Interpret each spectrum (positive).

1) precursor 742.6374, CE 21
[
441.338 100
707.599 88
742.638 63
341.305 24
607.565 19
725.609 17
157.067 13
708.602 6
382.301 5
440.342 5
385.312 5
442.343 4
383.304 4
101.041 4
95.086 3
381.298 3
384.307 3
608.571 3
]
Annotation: Mass differences fit NH3 to 725.609, H2O + NH3 to 707.599. Retention time: 5.7 min.

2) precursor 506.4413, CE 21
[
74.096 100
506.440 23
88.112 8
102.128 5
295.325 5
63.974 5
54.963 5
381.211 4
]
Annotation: Ranked ion formulas (unconfirmed): C28H60NO6+, score 0.79. Retention time: 5.5 min.

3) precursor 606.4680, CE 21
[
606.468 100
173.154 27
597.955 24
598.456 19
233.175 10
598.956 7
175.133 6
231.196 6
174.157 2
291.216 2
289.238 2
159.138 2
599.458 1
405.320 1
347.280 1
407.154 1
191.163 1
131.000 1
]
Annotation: Likely multiply charged ion. This ion alone may not settle the call. (p = 0.90). Retention time: 5.4 min.

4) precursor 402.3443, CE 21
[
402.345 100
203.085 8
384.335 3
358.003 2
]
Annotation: The ion is C27H45O2+. The selected precursor is its M+1 isotope peak. Retention time: 5.8 min.

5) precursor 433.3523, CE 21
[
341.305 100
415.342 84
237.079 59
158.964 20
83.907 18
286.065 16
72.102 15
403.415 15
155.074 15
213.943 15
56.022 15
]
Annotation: Tentatively 3-(2,3-Dihydroxypropoxy)-2-hydroxypropyl stearate, CCCCCCCCCCCCCCCCCC(=O)OCC(O)COCC(O)CO or a related isomer (C24H48O6, [M+H]+). Retention time: 5.5 min.

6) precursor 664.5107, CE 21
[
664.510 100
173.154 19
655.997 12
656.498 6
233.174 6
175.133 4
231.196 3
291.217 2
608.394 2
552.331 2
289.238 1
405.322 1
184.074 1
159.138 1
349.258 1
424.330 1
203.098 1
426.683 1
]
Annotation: Likely multiply charged ion. This ion alone may not settle the call. (p = 0.90). Retention time: 5.5 min.

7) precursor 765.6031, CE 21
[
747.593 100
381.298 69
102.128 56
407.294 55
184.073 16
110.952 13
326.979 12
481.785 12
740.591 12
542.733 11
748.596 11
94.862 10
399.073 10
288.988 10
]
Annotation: Mass differences fit H2O to 747.593. The spectrum may be mixed. Retention time: 5.7 min.

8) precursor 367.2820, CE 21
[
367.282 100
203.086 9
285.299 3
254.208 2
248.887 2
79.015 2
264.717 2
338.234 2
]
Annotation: The ion is C20H40NaO4+. This ion alone may not settle the call. Retention time: 5.3 min.

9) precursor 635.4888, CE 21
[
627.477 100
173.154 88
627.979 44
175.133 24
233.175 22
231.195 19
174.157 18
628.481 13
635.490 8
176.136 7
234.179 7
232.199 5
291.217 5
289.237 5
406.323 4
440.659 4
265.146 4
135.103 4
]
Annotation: Likely multiply charged ion. This ion alone may not settle the call. (p = 0.90). Retention time: 5.5 min.

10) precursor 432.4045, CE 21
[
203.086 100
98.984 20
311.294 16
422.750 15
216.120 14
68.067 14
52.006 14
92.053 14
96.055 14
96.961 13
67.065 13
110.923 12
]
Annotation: Ranked ion formulas (unconfirmed): C25H54NO4+, score 0.09. Retention time: 5.7 min.

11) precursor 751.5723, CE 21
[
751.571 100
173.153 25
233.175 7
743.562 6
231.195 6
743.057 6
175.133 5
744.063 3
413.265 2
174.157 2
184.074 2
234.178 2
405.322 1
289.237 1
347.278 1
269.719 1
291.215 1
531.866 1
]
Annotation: Likely multiply charged ion. This ion alone may not settle the call. (p = 0.90). Retention time: 5.7 min.

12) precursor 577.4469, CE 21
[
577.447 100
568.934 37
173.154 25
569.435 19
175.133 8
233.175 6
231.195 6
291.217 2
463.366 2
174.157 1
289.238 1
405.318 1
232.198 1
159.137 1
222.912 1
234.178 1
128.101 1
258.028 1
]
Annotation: Likely multiply charged ion. This ion alone may not settle the call. (p = 0.90). Retention time: 5.3 min.

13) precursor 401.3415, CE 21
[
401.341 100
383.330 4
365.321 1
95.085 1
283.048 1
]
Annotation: C27H45O2+; most likely C27H44O2 as [M+H]+. No structure assigned. Likely class: Steroids and steroid derivatives. (p = 0.78). Retention time: 5.8 min.
Possible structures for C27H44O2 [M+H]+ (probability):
- alfacalcidol, C=C1C(=CC=C2CCCC3(C)C2CCC3C(C)CCCC(C)C)CC(O)CC1O, p=37%
- cholesta-5,7-dien-3beta,25-diol, CC(CCCC(C)(C)O)C1CCC2C3=CC=C4CC(O)CCC4(C)C3CCC21C, p=11%
- cholesta-5,7-dien-3beta,24S-diol, CC(C)C(O)CCC(C)C1CCC2C3=CC=C4CC(O)CCC4(C)C3CCC21C, p=9%
- Cholesta-5,7-diene-1,3-diol, CC(C)CCCC(C)C1CCC2C3=CC=C4CC(O)CC(O)C4(C)C3CCC21C, p=6%
- Colestolone, CC(C)CCCC(C)C1CC(=O)C2=C3CCC4CC(O)CCC4(C)C3CCC21C, p=4%
- none of these, p=33%
Peak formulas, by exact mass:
- 95.085: C7H11+
- 365.321: C27H41+
- 383.330: C27H43O+
- 401.341: C27H45O2+ (precursor)

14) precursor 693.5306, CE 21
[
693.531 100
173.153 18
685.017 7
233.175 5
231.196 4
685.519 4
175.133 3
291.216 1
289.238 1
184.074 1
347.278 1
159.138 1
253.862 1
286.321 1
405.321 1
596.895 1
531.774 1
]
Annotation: Likely multiply charged ion. This ion alone may not settle the call. (p = 0.90). Retention time: 5.6 min.

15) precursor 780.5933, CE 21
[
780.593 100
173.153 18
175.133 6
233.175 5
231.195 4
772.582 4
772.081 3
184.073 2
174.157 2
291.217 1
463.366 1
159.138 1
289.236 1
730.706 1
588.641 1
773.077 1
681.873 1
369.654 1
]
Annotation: Unassigned. The spectrum may be mixed. Retention time: 5.7 min.

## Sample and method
Organism: Homo sapiens; human cytomegalovirus
Mass spectrometer: Thermo Orbitrap Exploris 240
Material: cultured primary fibroblast cells
Time: 72 hours post infection
Method: positive mode, reversed phase C18
Treatment: HCMV infection with vehicle (water)
Strain: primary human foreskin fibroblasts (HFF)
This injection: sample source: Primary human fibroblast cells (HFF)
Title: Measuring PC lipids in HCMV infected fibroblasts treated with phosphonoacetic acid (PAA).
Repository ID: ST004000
